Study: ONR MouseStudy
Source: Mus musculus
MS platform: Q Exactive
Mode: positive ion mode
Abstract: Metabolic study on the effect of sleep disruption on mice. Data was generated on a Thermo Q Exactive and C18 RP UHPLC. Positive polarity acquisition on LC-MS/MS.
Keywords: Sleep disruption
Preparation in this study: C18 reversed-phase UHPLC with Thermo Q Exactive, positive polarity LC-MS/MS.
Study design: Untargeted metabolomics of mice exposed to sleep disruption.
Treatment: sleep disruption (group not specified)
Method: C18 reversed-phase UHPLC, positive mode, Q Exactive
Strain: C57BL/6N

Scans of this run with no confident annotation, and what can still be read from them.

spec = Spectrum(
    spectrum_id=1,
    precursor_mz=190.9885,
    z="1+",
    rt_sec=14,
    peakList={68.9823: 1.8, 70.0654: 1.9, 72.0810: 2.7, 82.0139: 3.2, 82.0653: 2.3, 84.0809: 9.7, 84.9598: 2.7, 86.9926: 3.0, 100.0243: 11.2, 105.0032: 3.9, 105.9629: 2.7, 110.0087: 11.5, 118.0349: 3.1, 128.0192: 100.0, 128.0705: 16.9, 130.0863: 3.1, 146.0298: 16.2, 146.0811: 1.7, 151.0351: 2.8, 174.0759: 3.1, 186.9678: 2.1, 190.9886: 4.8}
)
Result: Likely inorganic or metal-containing ion. A better scan would help confirm this. Estimated probability 0.64.

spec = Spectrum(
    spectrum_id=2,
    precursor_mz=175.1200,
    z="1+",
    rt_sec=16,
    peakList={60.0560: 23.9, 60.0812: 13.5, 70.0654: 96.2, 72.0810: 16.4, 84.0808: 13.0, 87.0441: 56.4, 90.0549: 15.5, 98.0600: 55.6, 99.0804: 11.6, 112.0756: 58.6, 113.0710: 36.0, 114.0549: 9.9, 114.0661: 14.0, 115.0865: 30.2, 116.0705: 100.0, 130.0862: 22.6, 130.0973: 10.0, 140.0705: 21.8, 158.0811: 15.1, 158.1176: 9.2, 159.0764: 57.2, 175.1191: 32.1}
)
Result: [M+H]+ of C6H14N4O2; best candidate, uncertain: Arginine, NC(N)=NCCCC(N)C(=O)O. A better scan would help confirm this. Estimated probability 0.70.
Peaks: 60.0812 C3H10N+ loss of C3H5N3O2; 70.0654 C4H8N+ loss of C2H7N3O2; 72.0810 C4H10N+ loss of C2H5N3O2; 84.0808 C5H10N+ loss of CH5N3O2; 87.0441 C4H7O2+ loss of C2H8N4; 90.0549 C3H8NO2+ loss of C3H7N3; 98.0600 C5H8NO+ loss of CH7N3O; 113.0710 C5H9N2O+ loss of CH6N2O; 114.0549 C5H8NO2+ loss of CH7N3; 114.0661 C4H8N3O+ loss of C2H7NO; 115.0865 C5H11N2O+ loss of CH4N2O; 116.0705 C5H10NO2+ loss of CH5N3; 130.0973 C5H12N3O+ loss of CH3NO; 175.1191 precursor
Ranked candidates for C6H14N4O2 [M+H]+: 70% Arginine, NC(N)=NCCCC(N)C(=O)O; 30% other

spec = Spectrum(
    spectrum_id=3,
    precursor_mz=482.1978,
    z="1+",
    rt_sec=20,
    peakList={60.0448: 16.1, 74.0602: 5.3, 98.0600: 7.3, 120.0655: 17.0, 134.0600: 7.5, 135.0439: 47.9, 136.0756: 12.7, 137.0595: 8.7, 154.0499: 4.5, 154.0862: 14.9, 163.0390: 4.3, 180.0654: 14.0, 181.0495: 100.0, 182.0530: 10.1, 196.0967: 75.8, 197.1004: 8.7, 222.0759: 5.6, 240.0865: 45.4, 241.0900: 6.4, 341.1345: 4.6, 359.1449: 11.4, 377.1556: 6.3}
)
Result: By mass alone: 120.0655 C4H10NO3+, 74.0602 C3H8NO+, 60.0448 C2H6NO+.
